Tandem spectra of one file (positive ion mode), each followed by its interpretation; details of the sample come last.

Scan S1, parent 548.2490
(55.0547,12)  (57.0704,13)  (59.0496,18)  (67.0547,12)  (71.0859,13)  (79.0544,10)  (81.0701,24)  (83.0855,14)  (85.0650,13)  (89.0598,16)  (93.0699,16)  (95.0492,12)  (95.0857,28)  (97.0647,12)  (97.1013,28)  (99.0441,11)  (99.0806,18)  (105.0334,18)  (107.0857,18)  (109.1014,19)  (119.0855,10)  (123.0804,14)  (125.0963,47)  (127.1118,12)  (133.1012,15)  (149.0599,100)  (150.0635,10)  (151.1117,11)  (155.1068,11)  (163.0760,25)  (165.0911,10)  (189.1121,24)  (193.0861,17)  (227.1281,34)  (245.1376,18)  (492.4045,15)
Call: Best ion formula, uncertain: C28H38NO10+. Retention 3.9 min.
Structure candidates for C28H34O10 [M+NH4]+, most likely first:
- bis[2-(2-benzoyloxyethoxy)ethyl] hexanedioate, O=C(CCCCC(=O)OCCOCCOC(=O)c1ccccc1)OCCOCCOC(=O)c1ccccc1 0.30
- none of these 0.70
Assigned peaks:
- 55.0547 C4H7+
- 57.0704 C4H9+
- 59.0496 C3H7O+
- 67.0547 C5H7+
- 71.0859 C5H11+
- 79.0544 C6H7+
- 81.0701 C6H9+
- 83.0855 C6H11+
- 85.0650 C5H9O+
- 89.0598 C4H9O2+
- 93.0699 C7H9+
- 95.0492 C6H7O+
- 95.0857 C7H11+
- 97.0647 C6H9O+
- 97.1013 C7H13+
- 99.0441 C5H7O2+
- 99.0806 C6H11O+
- 105.0334 C7H5O+
- 107.0857 C8H11+
- 109.1014 C8H13+
- 119.0855 C9H11+
- 125.0963 C8H13O+
- 127.1118 C8H15O+
- 133.1012 C10H13+
- 149.0599 C9H9O2+
- 151.1117 C10H15O+
- 155.1068 C9H15O2+
- 163.0760 C10H11O2+
- 165.0911 C10H13O2+
- 189.1121 C9H17O4+
- 193.0861 C11H13O3+
- 227.1281 C12H19O4+
- 245.1376 C12H21O5+

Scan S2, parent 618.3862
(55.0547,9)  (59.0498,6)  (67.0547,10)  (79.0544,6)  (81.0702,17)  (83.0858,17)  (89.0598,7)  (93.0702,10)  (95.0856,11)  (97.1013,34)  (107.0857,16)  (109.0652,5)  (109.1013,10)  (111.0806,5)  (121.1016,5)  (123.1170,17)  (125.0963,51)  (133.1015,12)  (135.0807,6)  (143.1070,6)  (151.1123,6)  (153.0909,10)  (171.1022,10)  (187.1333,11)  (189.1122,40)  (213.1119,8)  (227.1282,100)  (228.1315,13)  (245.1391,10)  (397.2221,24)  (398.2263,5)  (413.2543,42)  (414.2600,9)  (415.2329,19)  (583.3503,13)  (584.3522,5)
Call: Best ion formula, uncertain: C31H56NO11+. Retention 3.9 min.
Assigned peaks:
- 55.0547 C4H7+
- 59.0498 C3H7O+
- 67.0547 C5H7+
- 79.0544 C6H7+
- 81.0702 C6H9+
- 83.0858 C6H11+
- 89.0598 C4H9O2+
- 93.0702 C7H9+
- 95.0856 C7H11+
- 97.1013 C7H13+
- 107.0857 C8H11+
- 109.0652 C7H9O+
- 109.1013 C8H13+
- 111.0806 C7H11O+
- 121.1016 C9H13+
- 123.1170 C9H15+
- 125.0963 C8H13O+
- 133.1015 C10H13+
- 135.0807 C9H11O+
- 143.1070 C8H15O2+
- 151.1123 C10H15O+
- 153.0909 C9H13O2+
- 171.1022 C9H15O3+
- 187.1333 C10H19O3+
- 189.1122 C9H17O4+
- 213.1119 C11H17O4+
- 227.1282 C12H19O4+
- 245.1391 C12H21O5+
- 397.2221 C21H33O7+
- 413.2543 C22H37O7+
- 415.2329 C21H35O8+
- 583.3503 C31H51O10+

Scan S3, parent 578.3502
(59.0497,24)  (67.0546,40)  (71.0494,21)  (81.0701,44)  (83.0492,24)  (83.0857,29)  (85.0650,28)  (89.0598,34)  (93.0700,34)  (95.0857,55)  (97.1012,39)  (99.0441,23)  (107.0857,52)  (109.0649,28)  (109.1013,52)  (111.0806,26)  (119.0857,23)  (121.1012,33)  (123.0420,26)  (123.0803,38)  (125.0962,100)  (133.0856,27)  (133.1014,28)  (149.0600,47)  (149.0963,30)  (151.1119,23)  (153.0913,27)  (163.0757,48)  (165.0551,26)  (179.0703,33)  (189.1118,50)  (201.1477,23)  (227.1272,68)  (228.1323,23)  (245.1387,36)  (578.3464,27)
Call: Small ions: 133.1014 C10H13+, 121.1012 C9H13+, 119.0857 C9H11+, 109.1013 C8H13+, 107.0857 C8H11+, 97.1012 C7H13+, 95.0857 C7H11+, 93.0700 C7H9+, 89.0598 C4H9O2+, 83.0857 C6H11+, 81.0701 C6H9+, 67.0546 C5H7+, 59.0497 C3H7O+. Possible markers: 89.0598 (polyethylene glycol unit). No confident formula. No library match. Retention 3.9 min.

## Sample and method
Species: Homo sapiens
Instrument: Q Exactive
Run details: time: day 1; material: arm skin swab; extract: ethanol-water (9:1); method: C18 reverse phase, positive ESI, Q Exactive
